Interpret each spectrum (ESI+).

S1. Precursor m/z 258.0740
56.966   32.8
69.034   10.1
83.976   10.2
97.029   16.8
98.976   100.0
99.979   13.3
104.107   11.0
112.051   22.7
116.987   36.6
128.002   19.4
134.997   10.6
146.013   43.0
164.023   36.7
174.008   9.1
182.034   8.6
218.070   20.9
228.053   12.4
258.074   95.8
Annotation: Small ions: 112.051 C4H6N3O+, 104.107 C5H14NO+, 97.029 C5H5O2+. CE 27.5.

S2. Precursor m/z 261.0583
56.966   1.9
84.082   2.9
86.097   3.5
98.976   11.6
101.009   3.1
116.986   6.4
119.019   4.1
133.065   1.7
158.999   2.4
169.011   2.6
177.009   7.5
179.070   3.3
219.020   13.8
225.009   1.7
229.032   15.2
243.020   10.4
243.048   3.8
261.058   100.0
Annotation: Mass differences fit H2O to 243.048, CH4O to 229.032. CE 27.5.

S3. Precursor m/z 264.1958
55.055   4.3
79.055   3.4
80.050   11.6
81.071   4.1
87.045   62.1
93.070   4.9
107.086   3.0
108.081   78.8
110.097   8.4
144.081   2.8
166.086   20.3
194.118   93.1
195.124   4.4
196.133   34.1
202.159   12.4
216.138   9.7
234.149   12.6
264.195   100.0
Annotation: C16H26NO2+; most likely C16H25NO2 as [M+H]+. No structure assigned. Confidence 0.84. CE 27.5.
Fragment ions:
55.055 C4H7+
80.050 C5H6N+
81.071 C6H9+
87.045 C4H7O2+
93.070 C7H9+
108.081 C7H10N+
110.097 C7H12N+
166.086 C9H12NO2+
194.118 C11H16NO2+
196.133 C11H18NO2+
202.159 C14H20N+
216.138 C14H18NO+
234.149 C14H20NO2+
264.195 C16H26NO2+ (precursor)

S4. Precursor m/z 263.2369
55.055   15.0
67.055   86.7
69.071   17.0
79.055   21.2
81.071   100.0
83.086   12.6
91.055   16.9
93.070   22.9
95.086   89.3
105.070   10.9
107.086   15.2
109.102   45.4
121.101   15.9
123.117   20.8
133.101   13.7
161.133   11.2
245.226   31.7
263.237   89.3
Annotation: Ion formula C18H31O+; adduct and structure open. Class: Fatty Acyls. Confidence 1.00. CE 27.5.
Fragment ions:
55.055 C4H7+
67.055 C5H7+
69.071 C5H9+
79.055 C6H7+
81.071 C6H9+
83.086 C6H11+
91.055 C7H7+
93.070 C7H9+
95.086 C7H11+
105.070 C8H9+
107.086 C8H11+
109.102 C8H13+
121.101 C9H13+
123.117 C9H15+
133.101 C10H13+
161.133 C12H17+
245.226 C18H29+
263.237 C18H31O+ (precursor)

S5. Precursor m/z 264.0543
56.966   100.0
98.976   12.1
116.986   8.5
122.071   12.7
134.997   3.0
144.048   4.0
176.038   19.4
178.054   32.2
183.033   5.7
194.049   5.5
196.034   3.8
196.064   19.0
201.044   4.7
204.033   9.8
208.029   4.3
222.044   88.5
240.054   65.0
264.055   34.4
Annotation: Probably not a sample metabolite as such: calcium adduct ion, CaC11H14NO4+. Confidence 0.88. CE 27.5.

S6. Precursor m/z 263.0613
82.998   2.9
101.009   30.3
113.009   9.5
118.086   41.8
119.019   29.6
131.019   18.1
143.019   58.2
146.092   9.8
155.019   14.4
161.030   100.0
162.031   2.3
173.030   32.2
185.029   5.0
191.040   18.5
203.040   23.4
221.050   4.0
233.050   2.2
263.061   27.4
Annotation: Mass differences fit C2H4O2 to 203.040, C5H8O4 to 131.019, C6H10O5 to 101.009. CE 27.5.

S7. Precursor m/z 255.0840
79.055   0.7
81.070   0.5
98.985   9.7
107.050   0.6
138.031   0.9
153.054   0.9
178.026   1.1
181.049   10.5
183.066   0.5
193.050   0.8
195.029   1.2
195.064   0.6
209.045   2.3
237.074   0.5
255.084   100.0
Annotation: Tentative composition C10H16NaO6+. Confidence 0.85. CE 27.5.
Structure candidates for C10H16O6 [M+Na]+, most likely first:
Glycerol 1-propanoate diacetate, CCC(=O)OCC(COC(C)=O)OC(C)=O: 5%
5-ethoxy-4-ethoxycarbonyl-5-oxopentanoic acid, CCOC(=O)C(CCC(=O)O)C(=O)OCC: 5%
4-ethoxy-2-(2-ethoxy-2-oxoethyl)-4-oxobutanoic acid, CCOC(=O)CC(CC(=O)OCC)C(=O)O (in silico): 4%
none of these: 86%
Fragment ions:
79.055 C6H7+
81.070 C6H9+
107.050 C7H7O+
153.054 C8H9O3+
181.049 C9H9O4+
183.066 C9H11O4+
195.064 C8H12NaO4+
237.074 C10H14NaO5+
255.084 C10H16NaO6+ (precursor)

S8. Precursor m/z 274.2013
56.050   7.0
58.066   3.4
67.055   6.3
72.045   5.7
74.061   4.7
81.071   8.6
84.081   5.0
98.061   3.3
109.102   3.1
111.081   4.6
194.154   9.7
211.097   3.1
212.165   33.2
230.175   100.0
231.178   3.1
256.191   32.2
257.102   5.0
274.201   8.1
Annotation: C14H28NO4+; most likely C14H27NO4 as [M+H]+. No structure assigned. Confidence 0.85. CE 27.5.
Fragment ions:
56.050 C3H6N+
67.055 C5H7+
72.045 C3H6NO+
74.061 C3H8NO+
81.071 C6H9+
84.081 C5H10N+
111.081 C7H11O+
194.154 C12H20NO+
212.165 C12H22NO2+
230.175 C12H24NO3+
256.191 C14H26NO3+
274.201 C14H28NO4+ (precursor)

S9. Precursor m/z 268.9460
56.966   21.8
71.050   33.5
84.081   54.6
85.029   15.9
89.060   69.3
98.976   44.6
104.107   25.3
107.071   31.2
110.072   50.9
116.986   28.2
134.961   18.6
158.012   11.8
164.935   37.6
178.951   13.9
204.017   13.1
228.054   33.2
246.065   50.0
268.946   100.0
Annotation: Unknown. CE 27.5.

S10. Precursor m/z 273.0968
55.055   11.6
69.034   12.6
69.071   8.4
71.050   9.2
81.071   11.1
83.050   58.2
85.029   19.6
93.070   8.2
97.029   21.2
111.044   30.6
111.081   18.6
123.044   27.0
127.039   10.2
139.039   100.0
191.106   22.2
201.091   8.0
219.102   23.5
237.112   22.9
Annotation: C12H17O7+; most likely C12H16O7 as [M+H]+. No structure assigned. Confidence 0.89. CE 27.5.
Structure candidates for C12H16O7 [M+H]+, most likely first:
CC1OC(Oc2cc(O)cc(O)c2)C(O)C(O)C1O (in silico): 19%
6-(2,3-dihydroxyphenoxy)-2-(hydroxymethyl)oxane-3,4-diol, OCC1OC(Oc2cccc(O)c2O)CC(O)C1O: 4%
Arbutin, OCC1OC(Oc2ccc(O)cc2)C(O)C(O)C1O: 3%
none of these: 74%
Fragment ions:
55.055 C4H7+
69.034 C4H5O+
69.071 C5H9+
71.050 C4H7O+
81.071 C6H9+
83.050 C5H7O+
85.029 C4H5O2+
93.070 C7H9+
97.029 C5H5O2+
111.044 C6H7O2+
111.081 C7H11O+
123.044 C7H7O2+
127.039 C6H7O3+
139.039 C7H7O3+

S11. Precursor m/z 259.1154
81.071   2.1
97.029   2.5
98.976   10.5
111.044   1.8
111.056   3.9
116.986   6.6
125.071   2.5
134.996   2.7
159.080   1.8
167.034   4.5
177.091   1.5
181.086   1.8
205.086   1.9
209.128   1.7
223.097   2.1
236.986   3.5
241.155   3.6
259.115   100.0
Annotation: Small ions: 125.071 C6H9N2O+, 111.056 C5H7N2O+. CE 27.5.

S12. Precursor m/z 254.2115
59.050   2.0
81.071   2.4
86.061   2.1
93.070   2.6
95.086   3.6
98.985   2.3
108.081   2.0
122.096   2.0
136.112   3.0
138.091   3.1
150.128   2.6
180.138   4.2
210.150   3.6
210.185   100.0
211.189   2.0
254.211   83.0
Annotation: Tentative composition C15H28NO2+. Confidence 0.87. CE 27.5.
Fragment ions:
180.138 C11H18NO+
210.185 C13H24NO+
254.211 C15H28NO2+ (precursor)

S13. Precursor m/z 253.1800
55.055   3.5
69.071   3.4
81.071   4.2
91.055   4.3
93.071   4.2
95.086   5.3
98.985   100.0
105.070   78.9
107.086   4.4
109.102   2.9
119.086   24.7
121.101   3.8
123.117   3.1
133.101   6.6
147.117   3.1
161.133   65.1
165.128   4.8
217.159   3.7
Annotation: C15H25O3+; most likely C15H24O3 as [M+H]+. No structure assigned. Confidence 0.92. CE 27.5.
Structure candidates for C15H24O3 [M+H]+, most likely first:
CCC(=O)OCC12COC(C)C(C1)C(C)=CC2C: 19%
none of these: 81%
Fragment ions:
81.071 C6H9+
91.055 C7H7+
93.071 C7H9+
95.086 C7H11+
105.070 C8H9+
107.086 C8H11+
119.086 C9H11+
133.101 C10H13+
161.133 C12H17+
165.128 C11H17O+

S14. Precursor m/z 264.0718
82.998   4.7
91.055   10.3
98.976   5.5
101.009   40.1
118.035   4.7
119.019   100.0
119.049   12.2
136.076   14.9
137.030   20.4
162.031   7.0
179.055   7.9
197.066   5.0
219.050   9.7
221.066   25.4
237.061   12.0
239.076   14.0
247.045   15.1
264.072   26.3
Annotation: Mass differences fit NH3 to 247.045, HCN to 237.061, HNCO to 221.066. CE 27.5.

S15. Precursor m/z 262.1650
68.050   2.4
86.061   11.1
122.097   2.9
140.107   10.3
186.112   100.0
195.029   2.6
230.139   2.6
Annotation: C12H24NO5+; most likely C12H23NO5 as [M+H]+. No structure assigned. Confidence 0.81. CE 27.5.
Structure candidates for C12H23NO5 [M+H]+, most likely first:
2-amino-1,2-bis(2,2-dimethyl-1,3-dioxolan-4-yl)ethanol, CC1(C)OCC(C(N)C(O)C2COC(C)(C)O2)O1: 12%
6-[3-(2-methoxyethoxy)propylamino]-6-oxohexanoic acid, COCCOCCCNC(=O)CCCCC(=O)O: 3%
none of these: 85%
Fragment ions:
86.061 C4H8NO+
140.107 C8H14NO+
186.112 C9H16NO3+

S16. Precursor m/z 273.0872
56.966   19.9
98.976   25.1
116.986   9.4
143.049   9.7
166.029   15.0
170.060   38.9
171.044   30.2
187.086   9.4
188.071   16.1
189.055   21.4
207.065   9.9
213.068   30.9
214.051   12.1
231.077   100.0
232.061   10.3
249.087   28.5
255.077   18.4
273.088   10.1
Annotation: Mass differences fit H2O to 255.077, C2H2O to 231.077. CE 27.5.

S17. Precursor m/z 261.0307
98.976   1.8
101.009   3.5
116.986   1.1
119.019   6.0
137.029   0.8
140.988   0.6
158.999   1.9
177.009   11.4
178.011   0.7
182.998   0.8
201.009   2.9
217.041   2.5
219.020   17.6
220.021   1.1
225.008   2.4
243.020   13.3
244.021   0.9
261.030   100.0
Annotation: Tentative formulas, best first: C10H10N2NaO3S+, score 0.11; C5H14N2O6PS+, score 0.08. Mass differences fit H2O to 243.020, C2H2O to 219.020, CO2 to 217.041, C2H4O2 to 201.009. CE 27.5.

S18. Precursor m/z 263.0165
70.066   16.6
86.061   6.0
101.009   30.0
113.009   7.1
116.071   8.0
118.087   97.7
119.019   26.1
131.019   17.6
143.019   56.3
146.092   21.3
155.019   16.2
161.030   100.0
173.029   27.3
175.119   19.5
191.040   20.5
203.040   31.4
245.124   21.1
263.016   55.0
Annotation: Small ions: 86.061 C4H8NO+. CE 27.5.

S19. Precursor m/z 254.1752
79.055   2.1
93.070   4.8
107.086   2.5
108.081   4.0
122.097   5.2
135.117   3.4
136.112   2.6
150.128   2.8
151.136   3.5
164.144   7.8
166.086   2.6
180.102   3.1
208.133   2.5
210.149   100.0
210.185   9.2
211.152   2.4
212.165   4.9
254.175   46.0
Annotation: Tentative composition C14H24NO3+. Confidence 0.76. CE 27.5.
Fragment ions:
93.070 C7H9+
108.081 C7H10N+
122.097 C8H12N+
164.144 C11H18N+
210.149 C12H20NO2+
210.185 C13H24NO+
212.165 C12H22NO2+
254.175 C14H24NO3+ (precursor)

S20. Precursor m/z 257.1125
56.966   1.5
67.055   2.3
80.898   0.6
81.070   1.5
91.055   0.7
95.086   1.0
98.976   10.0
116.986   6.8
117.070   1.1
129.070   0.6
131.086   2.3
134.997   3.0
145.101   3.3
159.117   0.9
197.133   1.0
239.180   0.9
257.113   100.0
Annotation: Small ions: 145.101 C11H13+, 131.086 C10H11+, 129.070 C10H9+, 117.070 C9H9+, 91.055 C7H7+. CE 27.5.

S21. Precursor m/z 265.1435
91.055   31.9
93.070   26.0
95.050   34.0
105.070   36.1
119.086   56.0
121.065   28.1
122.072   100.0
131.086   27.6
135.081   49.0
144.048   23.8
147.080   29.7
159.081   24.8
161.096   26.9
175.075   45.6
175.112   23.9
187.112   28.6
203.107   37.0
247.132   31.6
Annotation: Mass differences fit C6H10O4 to 119.086. Small ions: 135.081 C9H11O+, 131.086 C10H11+, 122.072 C6H8N3+, 121.065 C8H9O+, 119.086 C9H11+, 105.070 C8H9+, 95.050 C6H7O+, 93.070 C7H9+, 91.055 C7H7+. CE 27.5.

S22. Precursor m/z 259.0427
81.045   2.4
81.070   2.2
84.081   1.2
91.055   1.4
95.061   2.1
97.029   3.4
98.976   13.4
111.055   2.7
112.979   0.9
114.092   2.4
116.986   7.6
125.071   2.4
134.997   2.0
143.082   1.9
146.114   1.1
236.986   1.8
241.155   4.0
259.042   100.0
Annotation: Small ions: 111.055 C5H7N2O+, 97.029 C5H5O2+, 95.061 C5H7N2+, 91.055 C7H7+, 81.045 C4H5N2+. CE 27.5.

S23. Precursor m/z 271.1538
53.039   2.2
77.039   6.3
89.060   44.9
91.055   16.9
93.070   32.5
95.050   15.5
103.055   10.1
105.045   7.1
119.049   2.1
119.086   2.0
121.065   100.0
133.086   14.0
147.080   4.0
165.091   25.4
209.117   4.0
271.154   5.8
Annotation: Likely 2-[2-[2-(2-phenoxyethoxy)ethoxy]ethoxy]ethanol, OCCOCCOCCOCCOc1ccccc1 (C14H22O5, [M+H]+). Class: Phenol ethers. Confidence 0.77. CE 27.5.
Structure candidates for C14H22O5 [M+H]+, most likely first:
2-[2-[2-(2-phenoxyethoxy)ethoxy]ethoxy]ethanol, OCCOCCOCCOCCOc1ccccc1: 77%
none of these: 23%
Fragment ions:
77.039 C6H5+ phenyl
89.060 C4H9O2+
91.055 C7H7+
93.070 C7H9+
95.050 C6H7O+
103.055 C8H7+
121.065 C8H9O+
133.086 C6H13O3+
147.080 C10H11O+
165.091 C10H13O2+
209.117 C12H17O3+
271.154 C14H23O5+ (precursor)

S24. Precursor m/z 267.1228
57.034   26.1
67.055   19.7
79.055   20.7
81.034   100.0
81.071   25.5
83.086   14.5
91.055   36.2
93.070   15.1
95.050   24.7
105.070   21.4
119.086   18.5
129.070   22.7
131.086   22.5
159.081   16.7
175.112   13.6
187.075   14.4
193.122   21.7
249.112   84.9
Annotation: C14H19O5+; most likely C14H18O5 as [M+H]+. No structure assigned. Confidence 0.82. CE 27.5.
Fragment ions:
57.034 C3H5O+
67.055 C5H7+
79.055 C6H7+
81.034 C5H5O+
81.071 C6H9+
83.086 C6H11+
91.055 C7H7+
93.070 C7H9+
95.050 C6H7O+
105.070 C8H9+
119.086 C9H11+
129.070 C10H9+
131.086 C10H11+
159.081 C11H11O+
175.112 C12H15O+
187.075 C12H11O2+
193.122 C12H17O2+
249.112 C14H17O4+

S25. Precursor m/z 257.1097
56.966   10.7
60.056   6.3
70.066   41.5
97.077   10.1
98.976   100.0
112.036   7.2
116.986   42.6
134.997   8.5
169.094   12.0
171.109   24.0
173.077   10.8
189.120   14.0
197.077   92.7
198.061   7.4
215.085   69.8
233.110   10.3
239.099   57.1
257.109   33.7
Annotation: Mass differences fit H2O to 239.099, C3H2O3 to 171.109. Small ions: 97.077 C5H9N2+. CE 27.5.

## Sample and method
Organism listed for the study: Ardisia japonica
MS platform: Q Exactive
Project: Reference metabolome of Ardisia japonica, several tissues, redundant spectra removed
